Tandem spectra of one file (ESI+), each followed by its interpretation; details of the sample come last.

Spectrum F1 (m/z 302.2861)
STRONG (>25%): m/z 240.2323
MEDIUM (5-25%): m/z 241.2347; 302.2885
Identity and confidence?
Ion C17H37N2O2+, likely [M+H]+ of C17H36N2O2; structure open. What was isolated is the M+1 isotope of that ion. Eluted at 4.8 min.

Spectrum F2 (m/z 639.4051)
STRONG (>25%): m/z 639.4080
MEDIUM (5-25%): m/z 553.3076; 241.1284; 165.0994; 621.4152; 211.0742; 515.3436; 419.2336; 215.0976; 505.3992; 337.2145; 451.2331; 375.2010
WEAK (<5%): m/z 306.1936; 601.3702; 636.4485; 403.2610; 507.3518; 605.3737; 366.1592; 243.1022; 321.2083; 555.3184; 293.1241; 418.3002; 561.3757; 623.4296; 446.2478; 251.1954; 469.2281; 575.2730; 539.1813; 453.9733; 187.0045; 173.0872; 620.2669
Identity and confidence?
Composition C33H60NaO10+; not identified further. Another ion of the same compound would help confirm this. Eluted at 6.4 min.

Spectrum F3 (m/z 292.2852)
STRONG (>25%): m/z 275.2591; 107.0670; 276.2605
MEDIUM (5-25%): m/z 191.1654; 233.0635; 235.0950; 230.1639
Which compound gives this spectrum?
Tentative composition C16H38NO3+. Another ion of the same compound would help confirm this. Much of the strong signal is not assigned to this ion. Eluted at 6.7 min.

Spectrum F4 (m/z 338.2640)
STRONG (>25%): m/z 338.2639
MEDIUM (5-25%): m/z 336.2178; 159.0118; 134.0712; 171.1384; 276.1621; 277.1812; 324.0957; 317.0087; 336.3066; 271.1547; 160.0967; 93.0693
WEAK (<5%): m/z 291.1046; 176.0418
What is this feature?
Tentative composition C18H37NNaO3+. Another ion of the same compound would help confirm this. Eluted at 4.9 min.

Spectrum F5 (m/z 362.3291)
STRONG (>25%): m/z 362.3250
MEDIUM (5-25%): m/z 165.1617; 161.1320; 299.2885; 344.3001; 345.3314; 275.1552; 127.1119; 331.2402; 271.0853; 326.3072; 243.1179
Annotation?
Tentative composition C20H44NO4+. A better scan would help confirm this. Eluted at 5.4 min.

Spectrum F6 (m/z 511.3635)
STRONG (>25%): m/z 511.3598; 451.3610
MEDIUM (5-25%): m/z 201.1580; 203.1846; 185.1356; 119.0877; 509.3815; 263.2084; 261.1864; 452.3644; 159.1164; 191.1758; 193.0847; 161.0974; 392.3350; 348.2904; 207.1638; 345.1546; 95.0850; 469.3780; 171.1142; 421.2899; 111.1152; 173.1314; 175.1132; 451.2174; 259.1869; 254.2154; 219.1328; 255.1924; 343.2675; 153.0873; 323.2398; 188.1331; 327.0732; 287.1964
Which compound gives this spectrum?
Low-mass fragments fit 159.1164 C12H15+, 95.0850 C7H11+. No confident formula. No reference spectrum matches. Eluted at 7.9 min.

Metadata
Species: Homo sapiens
Acquired on: maXis
Preparation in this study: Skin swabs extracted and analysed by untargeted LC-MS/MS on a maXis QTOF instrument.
Material: skin swab
Clinical group: healthy
Data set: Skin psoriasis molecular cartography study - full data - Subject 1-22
